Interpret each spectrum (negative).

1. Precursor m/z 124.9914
Dominant (>50%): m/z 124.9914 [C2H5O4S- precursor], 96.9601 [HO4S- hydrogen sulfate]
Major (20-50%): m/z 59.0138 [C2H3O2- loss of H2O2S]
Trace (<5%): m/z 68.9958
[M-H]- of C2H6O4S, probably Ethyl sulfate, CCOS(=O)(=O)O. Likely class: Organic sulfuric acids and derivatives. Retention 4.8 min. CE 30.
Possible structures for C2H6O4S [M-H]- (probability): 0.88 Ethyl sulfate, CCOS(=O)(=O)O; 0.12 something else

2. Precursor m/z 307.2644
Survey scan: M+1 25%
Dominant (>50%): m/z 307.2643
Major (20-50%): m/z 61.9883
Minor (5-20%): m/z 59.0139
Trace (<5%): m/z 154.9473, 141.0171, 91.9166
Tentative composition C20H35O2-. Retention 4.8 min. CE 30.

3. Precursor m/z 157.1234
Dominant (>50%): m/z 157.1233 [C9H17O2- precursor], 59.0138 [C2H3O2- loss of C7H14]
Minor (5-20%): m/z 115.9207, 100.9336
[M-H]- of C9H18O2; best candidate, uncertain: Heptyl acetate, CCCCCCCOC(C)=O. Likely class: Carboxylic acids and derivatives. The spectrum may be mixed. Retention 4.8 min. CE 30.
Possible structures for C9H18O2 [M-H]- (probability): 0.66 Heptyl acetate, CCCCCCCOC(C)=O; 0.34 something else

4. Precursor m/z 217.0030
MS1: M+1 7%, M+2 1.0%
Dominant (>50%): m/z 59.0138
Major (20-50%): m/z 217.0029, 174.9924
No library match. No confident formula. Losses from the precursor: C2H2O to 174.9924. Fragments with one fitting formula: 59.0138 C2H3O2-. Retention 4.8 min. CE 30.

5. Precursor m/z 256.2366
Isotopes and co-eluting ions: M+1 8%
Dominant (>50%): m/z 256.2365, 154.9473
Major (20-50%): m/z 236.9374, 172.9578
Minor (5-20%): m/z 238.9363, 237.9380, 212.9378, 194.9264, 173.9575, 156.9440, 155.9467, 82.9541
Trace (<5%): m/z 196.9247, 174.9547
Composition C16H31O2-; not identified further. The selected precursor is its M+1 isotope peak. Retention 4.9 min. CE 30.

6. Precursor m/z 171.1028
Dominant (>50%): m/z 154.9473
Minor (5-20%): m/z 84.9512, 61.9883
Tentative composition C9H15O3-. Much of the strong signal is not assigned to this ion. The spectrum may be mixed. Retention 4.9 min. CE 30.

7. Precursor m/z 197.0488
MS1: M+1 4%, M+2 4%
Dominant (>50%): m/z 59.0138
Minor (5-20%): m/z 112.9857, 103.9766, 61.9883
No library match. Candidate ion formulas, none certain: C6H13O5S-, score 0.73. Top candidate: [M-H]- of C6H14O5S. Fragments with one fitting formula: 59.0138 C2H3O2-. Retention 4.9 min. CE 30.

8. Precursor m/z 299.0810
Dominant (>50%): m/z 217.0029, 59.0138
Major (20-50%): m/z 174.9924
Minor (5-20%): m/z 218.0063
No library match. Candidate ion formulas, none certain: C10H19O8S-, score 0.90. Assuming C10H19O8S-: fragments: 217.0029 C4H9O8S-, 174.9924 C2H7O7S-, 59.0138 C2H3O2-. The spectrum may be mixed. Retention 4.9 min. CE 30.

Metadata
Sample origin: Homo sapiens
Instrument: Thermo Q Exactive Orbitrap
Study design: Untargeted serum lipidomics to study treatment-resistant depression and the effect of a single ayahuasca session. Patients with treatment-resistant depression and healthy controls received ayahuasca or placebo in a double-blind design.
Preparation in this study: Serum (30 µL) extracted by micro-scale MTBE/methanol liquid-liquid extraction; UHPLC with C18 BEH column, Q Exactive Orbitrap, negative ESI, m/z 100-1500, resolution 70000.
Treatment: placebo
Clinical group: treatment-resistant depression
Material: blood serum
Sample: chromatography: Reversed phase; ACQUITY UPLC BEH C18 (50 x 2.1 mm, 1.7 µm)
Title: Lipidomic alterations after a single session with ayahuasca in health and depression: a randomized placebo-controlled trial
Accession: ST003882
